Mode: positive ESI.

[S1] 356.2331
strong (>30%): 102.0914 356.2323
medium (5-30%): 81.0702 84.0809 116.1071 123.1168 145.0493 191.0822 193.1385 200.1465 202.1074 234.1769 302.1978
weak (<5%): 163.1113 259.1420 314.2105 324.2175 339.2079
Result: Tentative composition C21H30N3O2+. RT = 232 s.
Peak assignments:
  m/z 356.2323 C21H30N3O2+ precursor
  m/z 339.2079 C21H27N2O2+ (NH3 lost)
  m/z 314.2105 C20H28NO2+ (CH2N2 lost)
  m/z 302.1978 C18H26N2O2+•
  m/z 191.0822 C10H11N2O2+
  m/z 163.1113 C11H15O+
  m/z 123.1168 C9H15+
  m/z 116.1071 C6H14NO+
  m/z 102.0914 C5H12NO+
  m/z 84.0809 C5H10N+
  m/z 81.0702 C6H9+

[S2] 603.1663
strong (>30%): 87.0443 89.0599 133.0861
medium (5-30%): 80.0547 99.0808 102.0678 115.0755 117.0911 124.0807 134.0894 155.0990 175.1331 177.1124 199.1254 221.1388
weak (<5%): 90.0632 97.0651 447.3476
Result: Fragments with one fitting formula: 133.0861 C6H13O3+, 117.0911 C6H13O2+, 115.0755 C6H11O2+, 99.0808 C6H11O+, 89.0599 C4H9O2+, 87.0443 C4H7O2+. RT = 333 s

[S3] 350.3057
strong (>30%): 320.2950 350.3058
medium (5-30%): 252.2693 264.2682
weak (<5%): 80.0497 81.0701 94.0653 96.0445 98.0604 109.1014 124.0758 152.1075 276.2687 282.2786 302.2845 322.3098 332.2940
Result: Ion formula C22H40NO2+; adduct and structure open. RT = 423 s.
Peak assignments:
  m/z 350.3058 C22H40NO2+ precursor
  m/z 322.3098 C21H40NO+ (CO lost)
  m/z 320.2950 C21H38NO+ (CH2O lost)
  m/z 264.2682 C18H34N+ (C4H6O2 lost)
  m/z 252.2693 C17H34N+ (C5H6O2 lost)
Structure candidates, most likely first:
  3-octadec-9-enyl-2H-1,3-oxazin-6-one, CCCCCCCCC=CCCCCCCCCN1C=CC(=O)OC1 as [M+H]+ 7%
  CCCCCCCCCCCCCC=CC(O)C(CO)NC(=O)C1CC1 as [M+H-H2O]+ (in silico) 3%
  something else 90%

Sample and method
Species: Homo sapiens
Mass spectrometer: Q Exactive
Preparation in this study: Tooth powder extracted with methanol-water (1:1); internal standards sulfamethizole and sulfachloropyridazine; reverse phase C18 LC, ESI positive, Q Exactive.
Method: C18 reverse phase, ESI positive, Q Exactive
Extract: methanol-water (1:1)
Material: tooth powder
Clinical group: no disease reported
Data set: phase2 1000 teeth
